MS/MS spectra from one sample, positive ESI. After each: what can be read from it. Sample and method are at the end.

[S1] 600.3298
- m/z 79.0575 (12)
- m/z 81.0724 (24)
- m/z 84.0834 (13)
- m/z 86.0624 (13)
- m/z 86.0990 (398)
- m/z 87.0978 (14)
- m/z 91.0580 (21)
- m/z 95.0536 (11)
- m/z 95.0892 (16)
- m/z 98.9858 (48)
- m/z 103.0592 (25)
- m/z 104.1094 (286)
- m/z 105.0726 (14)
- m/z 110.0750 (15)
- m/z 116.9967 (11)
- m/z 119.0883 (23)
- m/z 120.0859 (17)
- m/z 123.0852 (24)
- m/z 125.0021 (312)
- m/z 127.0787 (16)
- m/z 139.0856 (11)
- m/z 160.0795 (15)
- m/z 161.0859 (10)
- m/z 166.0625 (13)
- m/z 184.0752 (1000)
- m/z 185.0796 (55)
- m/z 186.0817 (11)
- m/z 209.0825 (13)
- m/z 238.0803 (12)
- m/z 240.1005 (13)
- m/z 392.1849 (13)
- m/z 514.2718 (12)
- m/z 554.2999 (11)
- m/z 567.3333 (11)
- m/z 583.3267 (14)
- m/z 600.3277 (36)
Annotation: Best ion formula, uncertain: C30H51NO9P+. A better scan would help confirm this. Estimated probability 0.80. Eluted at 161 s.
Assigned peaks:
- 600.3277 C30H51NO9P+ (precursor)
- 98.9858 H4O4P+

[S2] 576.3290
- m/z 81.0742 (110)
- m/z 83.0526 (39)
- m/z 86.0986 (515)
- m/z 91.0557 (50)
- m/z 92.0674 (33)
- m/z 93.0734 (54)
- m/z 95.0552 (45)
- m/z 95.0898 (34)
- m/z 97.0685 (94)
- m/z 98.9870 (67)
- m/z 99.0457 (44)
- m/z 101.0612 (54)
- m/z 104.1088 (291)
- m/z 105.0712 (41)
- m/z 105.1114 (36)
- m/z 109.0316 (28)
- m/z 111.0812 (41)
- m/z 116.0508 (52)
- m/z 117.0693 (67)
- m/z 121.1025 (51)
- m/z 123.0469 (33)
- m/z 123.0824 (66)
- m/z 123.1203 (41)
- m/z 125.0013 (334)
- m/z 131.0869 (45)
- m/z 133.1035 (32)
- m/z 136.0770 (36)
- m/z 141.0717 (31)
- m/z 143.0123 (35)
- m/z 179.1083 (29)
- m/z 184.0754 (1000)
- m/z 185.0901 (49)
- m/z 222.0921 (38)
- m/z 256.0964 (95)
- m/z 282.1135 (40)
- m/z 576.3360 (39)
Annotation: Tentatively the lipid PC 20:3;O (C28H50NO9P, [M+H]+). Estimated probability 0.51. Eluted at 165 s.
Assigned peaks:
- 576.3360 C28H51NO9P+ (precursor)
- 282.1135 C17H16NO3+
- 131.0869 C10H11+
- 121.1025 C9H13+
- 117.0693 C9H9+
- 116.0508 C8H6N+
- 111.0812 C7H11O+
- 105.0712 C8H9+
- 101.0612 C5H9O2+
- 99.0457 C5H7O2+
- 91.0557 C7H7+

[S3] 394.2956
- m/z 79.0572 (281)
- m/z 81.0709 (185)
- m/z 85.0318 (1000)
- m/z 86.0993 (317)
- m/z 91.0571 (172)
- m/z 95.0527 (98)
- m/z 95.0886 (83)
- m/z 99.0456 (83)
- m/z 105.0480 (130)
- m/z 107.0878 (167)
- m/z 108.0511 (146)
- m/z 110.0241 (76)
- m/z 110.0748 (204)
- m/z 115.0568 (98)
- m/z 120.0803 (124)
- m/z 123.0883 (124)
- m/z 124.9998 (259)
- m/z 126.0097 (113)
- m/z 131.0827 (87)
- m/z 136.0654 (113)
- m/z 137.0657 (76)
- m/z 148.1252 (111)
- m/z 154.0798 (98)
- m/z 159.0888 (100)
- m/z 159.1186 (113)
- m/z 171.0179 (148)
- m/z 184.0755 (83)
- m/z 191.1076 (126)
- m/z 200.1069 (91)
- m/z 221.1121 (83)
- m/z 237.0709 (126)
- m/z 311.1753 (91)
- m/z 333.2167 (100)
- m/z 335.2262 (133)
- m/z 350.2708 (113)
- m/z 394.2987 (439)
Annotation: Best ion formula, uncertain: C23H40NO4+. Much of the strong signal is not assigned to this ion. Eluted at 165 s.

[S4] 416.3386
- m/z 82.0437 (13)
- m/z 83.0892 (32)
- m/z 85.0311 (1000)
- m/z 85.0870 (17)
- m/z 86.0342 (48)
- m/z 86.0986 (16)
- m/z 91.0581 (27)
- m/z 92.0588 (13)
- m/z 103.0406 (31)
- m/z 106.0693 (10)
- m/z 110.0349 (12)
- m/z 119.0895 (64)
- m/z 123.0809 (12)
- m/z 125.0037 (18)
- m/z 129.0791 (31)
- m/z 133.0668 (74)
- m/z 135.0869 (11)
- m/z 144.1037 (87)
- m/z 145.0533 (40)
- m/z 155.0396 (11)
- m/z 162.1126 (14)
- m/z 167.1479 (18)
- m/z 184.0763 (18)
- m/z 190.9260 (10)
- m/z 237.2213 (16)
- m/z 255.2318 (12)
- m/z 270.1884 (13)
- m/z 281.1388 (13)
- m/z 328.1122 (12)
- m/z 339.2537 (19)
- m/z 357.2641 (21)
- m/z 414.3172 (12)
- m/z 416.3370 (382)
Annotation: Best ion formula, uncertain: C23H46NO5+. This ion alone may not settle the call. Much of the strong signal is not assigned to this ion. Eluted at 176 s.

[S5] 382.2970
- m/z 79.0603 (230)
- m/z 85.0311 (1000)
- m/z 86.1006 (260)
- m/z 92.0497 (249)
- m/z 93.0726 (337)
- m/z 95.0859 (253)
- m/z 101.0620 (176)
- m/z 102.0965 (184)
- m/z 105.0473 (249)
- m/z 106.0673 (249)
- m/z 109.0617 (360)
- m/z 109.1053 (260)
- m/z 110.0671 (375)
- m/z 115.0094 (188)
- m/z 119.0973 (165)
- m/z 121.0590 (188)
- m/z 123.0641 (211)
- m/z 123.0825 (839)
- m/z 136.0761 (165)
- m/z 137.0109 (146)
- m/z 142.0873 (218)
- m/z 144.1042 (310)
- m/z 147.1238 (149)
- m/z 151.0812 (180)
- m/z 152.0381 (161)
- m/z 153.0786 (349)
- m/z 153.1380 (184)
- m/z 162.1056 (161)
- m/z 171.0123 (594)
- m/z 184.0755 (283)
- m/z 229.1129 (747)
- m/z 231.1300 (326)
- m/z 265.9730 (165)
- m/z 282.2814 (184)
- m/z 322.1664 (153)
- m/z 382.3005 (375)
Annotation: Best ion formula, uncertain: C22H40NO4+. A better scan would help confirm this. Much of the strong signal is not assigned to this ion. Eluted at 163 s.

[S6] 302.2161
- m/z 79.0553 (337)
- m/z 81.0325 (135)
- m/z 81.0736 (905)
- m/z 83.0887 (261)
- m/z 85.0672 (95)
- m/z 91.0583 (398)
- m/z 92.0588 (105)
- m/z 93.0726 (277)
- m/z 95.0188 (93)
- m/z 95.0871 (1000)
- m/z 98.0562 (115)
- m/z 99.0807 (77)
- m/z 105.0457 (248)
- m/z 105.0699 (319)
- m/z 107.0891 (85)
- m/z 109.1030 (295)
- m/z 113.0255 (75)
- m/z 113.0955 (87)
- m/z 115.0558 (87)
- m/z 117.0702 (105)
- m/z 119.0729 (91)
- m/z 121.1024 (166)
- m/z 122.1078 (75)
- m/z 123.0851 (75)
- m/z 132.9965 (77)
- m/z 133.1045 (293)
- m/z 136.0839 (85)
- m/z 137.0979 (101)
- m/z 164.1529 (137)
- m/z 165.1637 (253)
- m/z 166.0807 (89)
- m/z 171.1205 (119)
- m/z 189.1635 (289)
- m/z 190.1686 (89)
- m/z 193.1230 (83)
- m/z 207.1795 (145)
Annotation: By mass alone: 95.0871 C7H11+, 79.0553 C6H7+. Formula: undetermined. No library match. Eluted at 160 s.

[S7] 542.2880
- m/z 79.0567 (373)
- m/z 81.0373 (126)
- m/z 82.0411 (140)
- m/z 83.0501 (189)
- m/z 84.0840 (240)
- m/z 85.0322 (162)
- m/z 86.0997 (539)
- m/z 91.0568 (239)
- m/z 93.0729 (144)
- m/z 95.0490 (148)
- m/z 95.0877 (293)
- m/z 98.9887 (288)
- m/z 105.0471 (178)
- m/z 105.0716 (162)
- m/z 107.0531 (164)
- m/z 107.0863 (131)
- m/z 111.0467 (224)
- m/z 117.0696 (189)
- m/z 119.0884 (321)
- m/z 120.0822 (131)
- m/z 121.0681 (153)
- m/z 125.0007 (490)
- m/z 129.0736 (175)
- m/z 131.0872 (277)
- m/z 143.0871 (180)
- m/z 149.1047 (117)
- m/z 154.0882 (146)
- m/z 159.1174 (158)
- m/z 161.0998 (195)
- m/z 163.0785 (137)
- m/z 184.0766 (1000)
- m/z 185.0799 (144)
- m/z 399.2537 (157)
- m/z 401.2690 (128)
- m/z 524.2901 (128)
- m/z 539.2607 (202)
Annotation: Neutral losses: C2H8NO4P to 401.2690. By mass alone: 159.1174 C12H15+, 107.0863 C8H11+. Formula: undetermined. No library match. Eluted at 166 s.

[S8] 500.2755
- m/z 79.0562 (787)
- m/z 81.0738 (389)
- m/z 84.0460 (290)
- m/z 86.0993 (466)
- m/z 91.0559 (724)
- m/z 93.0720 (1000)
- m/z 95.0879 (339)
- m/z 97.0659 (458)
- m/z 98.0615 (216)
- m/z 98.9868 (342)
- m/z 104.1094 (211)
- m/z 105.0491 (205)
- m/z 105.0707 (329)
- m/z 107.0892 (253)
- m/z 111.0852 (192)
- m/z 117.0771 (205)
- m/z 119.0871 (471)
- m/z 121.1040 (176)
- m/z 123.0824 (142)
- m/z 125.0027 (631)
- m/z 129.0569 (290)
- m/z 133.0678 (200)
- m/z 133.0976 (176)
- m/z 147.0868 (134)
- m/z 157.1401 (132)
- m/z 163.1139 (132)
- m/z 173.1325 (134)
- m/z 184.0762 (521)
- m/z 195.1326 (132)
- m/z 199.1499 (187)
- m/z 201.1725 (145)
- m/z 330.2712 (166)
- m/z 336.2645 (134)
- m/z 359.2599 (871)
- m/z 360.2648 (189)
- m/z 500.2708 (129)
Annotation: Best ion formula, uncertain: C25H43NO7P+. A better scan would help confirm this. Estimated probability 0.90. Eluted at 167 s.
Assigned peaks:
- 359.2599 C23H35O3+
- 336.2645 C17H39NO3P+
- 199.1499 C15H19+
- 173.1325 C13H17+
- 119.0871 C9H11+
- 105.0707 C8H9+
- 98.0615 C5H8NO+
- 97.0659 C6H9O+
- 91.0559 C7H7+
- 84.0460 C4H6NO+

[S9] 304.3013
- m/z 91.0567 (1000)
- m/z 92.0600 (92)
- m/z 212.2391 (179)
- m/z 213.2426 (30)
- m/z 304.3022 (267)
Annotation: Ion formula C21H38N+; adduct and structure open. A better scan would help confirm this. Much of the strong signal is not assigned to this ion. Eluted at 177 s.

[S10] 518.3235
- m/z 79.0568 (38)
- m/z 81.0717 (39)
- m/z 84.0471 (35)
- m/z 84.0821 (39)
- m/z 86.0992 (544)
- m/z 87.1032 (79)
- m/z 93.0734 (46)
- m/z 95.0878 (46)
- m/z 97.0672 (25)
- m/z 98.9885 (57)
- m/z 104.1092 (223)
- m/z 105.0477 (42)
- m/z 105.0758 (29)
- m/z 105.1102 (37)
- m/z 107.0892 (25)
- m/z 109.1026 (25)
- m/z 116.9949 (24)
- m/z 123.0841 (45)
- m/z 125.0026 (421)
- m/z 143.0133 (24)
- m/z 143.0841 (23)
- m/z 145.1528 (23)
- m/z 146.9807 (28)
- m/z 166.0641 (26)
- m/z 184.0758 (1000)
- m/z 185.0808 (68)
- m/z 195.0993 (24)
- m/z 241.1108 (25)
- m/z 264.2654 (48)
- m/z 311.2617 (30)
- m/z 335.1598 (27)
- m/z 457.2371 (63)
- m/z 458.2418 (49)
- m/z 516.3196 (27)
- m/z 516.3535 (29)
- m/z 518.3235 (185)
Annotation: Ion C26H49NO7P+, likely [M+H]+ of C26H48NO7P; structure open. Likely class: Glycerophospholipids. A better scan would help confirm this. Estimated probability 0.73. Eluted at 170 s.

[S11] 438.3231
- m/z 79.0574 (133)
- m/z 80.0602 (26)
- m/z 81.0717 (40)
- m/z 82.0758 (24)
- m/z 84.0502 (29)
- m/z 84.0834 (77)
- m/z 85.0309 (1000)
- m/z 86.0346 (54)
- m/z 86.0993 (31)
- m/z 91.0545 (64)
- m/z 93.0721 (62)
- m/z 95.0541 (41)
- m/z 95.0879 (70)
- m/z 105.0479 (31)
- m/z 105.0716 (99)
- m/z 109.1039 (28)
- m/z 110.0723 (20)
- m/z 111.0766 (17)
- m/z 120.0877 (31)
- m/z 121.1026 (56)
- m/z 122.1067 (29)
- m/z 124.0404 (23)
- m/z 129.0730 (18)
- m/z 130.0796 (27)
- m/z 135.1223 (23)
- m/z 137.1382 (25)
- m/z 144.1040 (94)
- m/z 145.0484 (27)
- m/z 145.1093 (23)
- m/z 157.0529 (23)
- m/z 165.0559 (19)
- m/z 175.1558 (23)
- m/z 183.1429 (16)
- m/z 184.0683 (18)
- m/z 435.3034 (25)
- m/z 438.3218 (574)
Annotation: Best ion formula, uncertain: C25H44NO5+. Much of the strong signal is not assigned to this ion. Eluted at 164 s.

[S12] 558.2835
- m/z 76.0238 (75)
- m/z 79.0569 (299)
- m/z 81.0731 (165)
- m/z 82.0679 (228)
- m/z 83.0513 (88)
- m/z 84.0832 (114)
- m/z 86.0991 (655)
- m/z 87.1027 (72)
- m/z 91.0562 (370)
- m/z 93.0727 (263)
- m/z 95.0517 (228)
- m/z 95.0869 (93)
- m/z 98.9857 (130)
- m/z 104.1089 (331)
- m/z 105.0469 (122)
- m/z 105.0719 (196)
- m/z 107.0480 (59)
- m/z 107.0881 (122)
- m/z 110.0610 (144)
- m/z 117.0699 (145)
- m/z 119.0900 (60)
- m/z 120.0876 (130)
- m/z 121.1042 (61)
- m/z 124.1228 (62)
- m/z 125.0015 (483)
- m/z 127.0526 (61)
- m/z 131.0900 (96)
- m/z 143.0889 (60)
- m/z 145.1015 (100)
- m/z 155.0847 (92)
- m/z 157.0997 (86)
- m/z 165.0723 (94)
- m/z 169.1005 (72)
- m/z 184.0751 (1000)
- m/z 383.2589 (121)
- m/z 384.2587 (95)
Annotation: By mass alone: 145.1015 C11H13+, 95.0869 C7H11+. Formula: undetermined. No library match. Eluted at 166 s.

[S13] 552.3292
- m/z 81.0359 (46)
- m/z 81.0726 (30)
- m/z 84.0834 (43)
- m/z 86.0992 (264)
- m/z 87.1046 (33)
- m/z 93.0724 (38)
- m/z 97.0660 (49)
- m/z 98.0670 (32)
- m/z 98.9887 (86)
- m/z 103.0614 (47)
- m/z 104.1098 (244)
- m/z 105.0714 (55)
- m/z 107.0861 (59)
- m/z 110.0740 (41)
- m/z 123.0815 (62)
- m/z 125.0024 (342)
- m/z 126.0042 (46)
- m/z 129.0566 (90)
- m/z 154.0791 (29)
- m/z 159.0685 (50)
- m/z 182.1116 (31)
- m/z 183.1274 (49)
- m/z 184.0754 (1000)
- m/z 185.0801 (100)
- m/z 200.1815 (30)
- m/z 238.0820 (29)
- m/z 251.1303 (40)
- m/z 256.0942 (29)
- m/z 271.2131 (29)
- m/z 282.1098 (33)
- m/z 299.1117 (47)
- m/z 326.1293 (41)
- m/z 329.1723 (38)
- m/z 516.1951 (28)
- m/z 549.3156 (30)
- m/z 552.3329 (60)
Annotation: Tentatively the lipid PC 18:1;O (C26H50NO9P, [M+H]+). Estimated probability 0.70. Eluted at 161 s.
Assigned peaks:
- 552.3329 C26H51NO9P+ (precursor)
- 123.0815 C8H11O+
- 107.0861 C8H11+
- 105.0714 C8H9+
- 97.0660 C6H9O+

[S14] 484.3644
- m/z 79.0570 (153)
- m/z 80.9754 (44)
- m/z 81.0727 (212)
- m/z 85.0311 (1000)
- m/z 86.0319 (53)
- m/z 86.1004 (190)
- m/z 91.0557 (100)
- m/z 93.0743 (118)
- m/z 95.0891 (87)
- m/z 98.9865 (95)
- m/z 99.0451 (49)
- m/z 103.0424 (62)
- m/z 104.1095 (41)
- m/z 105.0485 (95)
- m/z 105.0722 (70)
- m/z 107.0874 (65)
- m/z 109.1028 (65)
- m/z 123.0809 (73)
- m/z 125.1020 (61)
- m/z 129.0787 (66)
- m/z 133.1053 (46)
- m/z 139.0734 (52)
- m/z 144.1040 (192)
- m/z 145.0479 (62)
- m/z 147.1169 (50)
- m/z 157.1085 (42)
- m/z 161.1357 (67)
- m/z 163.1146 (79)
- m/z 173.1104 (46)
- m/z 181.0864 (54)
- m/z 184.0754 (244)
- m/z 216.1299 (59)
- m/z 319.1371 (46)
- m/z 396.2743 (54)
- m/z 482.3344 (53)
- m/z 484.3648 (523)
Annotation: Best ion formula, uncertain: C27H50NO6+. Much of the strong signal is not assigned to this ion. Eluted at 167 s.

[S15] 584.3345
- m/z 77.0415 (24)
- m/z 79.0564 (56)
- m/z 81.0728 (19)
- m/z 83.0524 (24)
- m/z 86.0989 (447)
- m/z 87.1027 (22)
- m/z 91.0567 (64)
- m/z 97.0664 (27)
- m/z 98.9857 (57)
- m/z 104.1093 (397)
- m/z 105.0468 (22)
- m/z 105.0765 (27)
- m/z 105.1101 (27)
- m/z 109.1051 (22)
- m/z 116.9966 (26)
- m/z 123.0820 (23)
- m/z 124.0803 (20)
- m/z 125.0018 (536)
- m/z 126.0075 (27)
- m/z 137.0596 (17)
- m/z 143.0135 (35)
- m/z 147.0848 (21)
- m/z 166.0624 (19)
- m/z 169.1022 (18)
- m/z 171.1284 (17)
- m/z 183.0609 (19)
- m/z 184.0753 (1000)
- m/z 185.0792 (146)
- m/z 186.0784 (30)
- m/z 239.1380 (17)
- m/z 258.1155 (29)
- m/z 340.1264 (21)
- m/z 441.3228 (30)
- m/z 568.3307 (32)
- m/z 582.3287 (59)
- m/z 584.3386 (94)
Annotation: Likely the lipid PC 22:5 (C30H50NO8P, [M+H]+). A better scan would help confirm this. Estimated probability 0.78. Eluted at 166 s.
Assigned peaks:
- 584.3386 C30H51NO8P+ (precursor)
- 98.9857 H4O4P+

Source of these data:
Organism or sample type: Mus musculus
Acquired on: maXis
Health: acute Trypanosoma cruzi infection (Chagas disease)
Material: heart tissue
Study: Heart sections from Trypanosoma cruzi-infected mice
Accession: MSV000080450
